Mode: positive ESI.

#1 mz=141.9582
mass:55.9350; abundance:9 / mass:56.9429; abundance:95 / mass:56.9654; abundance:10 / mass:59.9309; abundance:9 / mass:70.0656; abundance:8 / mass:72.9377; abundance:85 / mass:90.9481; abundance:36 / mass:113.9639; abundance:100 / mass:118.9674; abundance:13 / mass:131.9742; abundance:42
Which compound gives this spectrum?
Likely inorganic or metal-containing ion. Elutes at 23.2 min.

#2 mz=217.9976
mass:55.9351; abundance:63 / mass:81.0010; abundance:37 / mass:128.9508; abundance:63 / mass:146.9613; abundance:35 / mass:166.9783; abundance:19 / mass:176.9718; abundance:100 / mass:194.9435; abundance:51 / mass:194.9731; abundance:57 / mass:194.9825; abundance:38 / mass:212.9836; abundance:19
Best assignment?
Likely inorganic or metal-containing ion. Elutes at 23.3 min.

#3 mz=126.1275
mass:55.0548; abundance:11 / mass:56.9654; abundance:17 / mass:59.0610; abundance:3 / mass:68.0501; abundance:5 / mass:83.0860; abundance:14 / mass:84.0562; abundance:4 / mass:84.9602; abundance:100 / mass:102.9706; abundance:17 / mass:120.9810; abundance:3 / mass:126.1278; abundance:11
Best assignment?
Ion formula C8H16N+; adduct and structure open. Some main peaks are unassigned, so the spectrum may be mixed. Elutes at 23.3 min.

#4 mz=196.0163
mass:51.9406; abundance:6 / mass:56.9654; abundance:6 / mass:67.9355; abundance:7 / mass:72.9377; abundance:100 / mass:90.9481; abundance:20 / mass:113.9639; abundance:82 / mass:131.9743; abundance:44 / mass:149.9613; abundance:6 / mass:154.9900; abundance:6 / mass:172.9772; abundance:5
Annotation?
Likely inorganic or metal-containing ion. Elutes at 23.3 min.

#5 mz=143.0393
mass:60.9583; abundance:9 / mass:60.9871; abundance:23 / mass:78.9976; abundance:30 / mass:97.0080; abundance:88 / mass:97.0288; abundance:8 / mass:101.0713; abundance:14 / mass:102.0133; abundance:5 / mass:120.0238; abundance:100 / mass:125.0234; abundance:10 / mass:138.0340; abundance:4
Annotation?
No confident formula. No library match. Elutes at 23.3 min.

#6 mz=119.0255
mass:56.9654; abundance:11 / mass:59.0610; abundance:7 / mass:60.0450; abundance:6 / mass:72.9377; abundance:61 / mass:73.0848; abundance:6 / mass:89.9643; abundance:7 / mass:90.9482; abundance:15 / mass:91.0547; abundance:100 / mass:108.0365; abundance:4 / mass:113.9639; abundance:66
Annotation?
Likely inorganic or metal-containing ion. This scan alone may not settle the call. Elutes at 23.3 min.

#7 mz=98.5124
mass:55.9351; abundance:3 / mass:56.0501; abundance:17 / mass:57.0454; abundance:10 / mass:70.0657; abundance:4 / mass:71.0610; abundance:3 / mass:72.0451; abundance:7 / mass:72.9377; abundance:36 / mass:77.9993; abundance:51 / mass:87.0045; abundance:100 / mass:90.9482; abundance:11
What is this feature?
No confident formula. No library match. Elutes at 23.3 min.

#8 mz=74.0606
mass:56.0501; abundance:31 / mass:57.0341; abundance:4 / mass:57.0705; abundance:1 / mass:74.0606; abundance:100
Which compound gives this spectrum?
Losses from the precursor: NH3 to 57.0341, H2O to 56.0501. Ion formula probably C3H8NO+. Elutes at 23.3 min.
Structure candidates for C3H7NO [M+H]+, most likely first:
  2-aminoprop-2-en-1-ol, C=C(N)CO 0.15
  N-Methylacetamide, CNC(C)=O 0.11
  Propanamide, CCC(N)=O 0.09
  3-aminoprop-2-en-1-ol, NC=CCO 0.08
  Aminoacetone, CC(=O)CN 0.07
  something else 0.50

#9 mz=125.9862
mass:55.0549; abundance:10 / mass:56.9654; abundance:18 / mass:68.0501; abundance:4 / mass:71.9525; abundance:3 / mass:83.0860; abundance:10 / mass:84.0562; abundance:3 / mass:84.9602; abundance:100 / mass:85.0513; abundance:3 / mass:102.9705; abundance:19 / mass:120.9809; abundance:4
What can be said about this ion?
Probably not a sample metabolite as such: calcium adduct ion, CaC3H4NO2+. Elutes at 23.3 min.

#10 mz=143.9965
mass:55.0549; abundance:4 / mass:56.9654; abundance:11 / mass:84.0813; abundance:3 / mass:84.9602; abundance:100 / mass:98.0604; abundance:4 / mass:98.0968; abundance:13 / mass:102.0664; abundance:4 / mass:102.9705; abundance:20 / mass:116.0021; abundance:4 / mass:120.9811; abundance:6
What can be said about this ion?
Likely inorganic or metal-containing ion. Elutes at 23.4 min.

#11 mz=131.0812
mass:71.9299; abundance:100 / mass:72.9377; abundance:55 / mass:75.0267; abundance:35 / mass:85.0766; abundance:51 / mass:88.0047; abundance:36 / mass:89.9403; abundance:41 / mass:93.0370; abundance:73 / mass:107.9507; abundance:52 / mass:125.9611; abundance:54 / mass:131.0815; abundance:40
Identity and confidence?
Losses from the precursor: CH2O2 to 85.0766. Ion formula probably C5H11N2O2+. Some main peaks are unassigned, so the spectrum may be mixed. Elutes at 23.4 min.

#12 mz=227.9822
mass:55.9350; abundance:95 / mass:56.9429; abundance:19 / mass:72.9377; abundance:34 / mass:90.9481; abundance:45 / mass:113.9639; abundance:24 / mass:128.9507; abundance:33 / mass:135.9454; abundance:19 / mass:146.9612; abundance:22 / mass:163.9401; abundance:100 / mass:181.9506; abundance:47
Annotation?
Likely inorganic or metal-containing ion. Elutes at 23.4 min.

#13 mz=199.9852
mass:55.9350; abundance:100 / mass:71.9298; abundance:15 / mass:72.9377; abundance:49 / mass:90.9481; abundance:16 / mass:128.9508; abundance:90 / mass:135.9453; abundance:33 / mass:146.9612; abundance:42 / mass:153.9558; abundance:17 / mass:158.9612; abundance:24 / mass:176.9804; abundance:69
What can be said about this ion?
Likely inorganic or metal-containing ion. Elutes at 23.4 min.

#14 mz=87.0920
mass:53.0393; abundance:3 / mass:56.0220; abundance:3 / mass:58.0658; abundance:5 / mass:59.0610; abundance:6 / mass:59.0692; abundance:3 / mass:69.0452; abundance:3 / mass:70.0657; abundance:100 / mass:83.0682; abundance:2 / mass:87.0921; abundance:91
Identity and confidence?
Losses from the precursor: NH3 to 70.0657. [M+H]+ of C4H10N2; best candidate, uncertain: Piperazine, C1CNCCN1. Elutes at 23.4 min.
Structure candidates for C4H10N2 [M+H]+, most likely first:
  Piperazine, C1CNCCN1 0.69
  pyrrolidin-3-amine, NC1CCNC1 0.04
  something else 0.27

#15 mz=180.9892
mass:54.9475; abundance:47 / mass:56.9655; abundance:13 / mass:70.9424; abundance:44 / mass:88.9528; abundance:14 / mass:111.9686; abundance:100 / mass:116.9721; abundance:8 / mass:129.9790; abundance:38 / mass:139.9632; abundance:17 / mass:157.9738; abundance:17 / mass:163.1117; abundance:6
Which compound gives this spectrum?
Likely inorganic or metal-containing ion. This scan alone may not settle the call. Elutes at 23.4 min.

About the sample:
Source: Arabidopsis thaliana
MS platform: Q Exactive
Extract: methanol-water (1:1)
Time: 6 h after wounding
Genotype: wild type (Col)
Treatment: wounding
Material: leaves
Setting: far-red enriched light
Method: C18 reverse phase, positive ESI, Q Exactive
Project: Athaliana WT mutant 0-6h positive mode
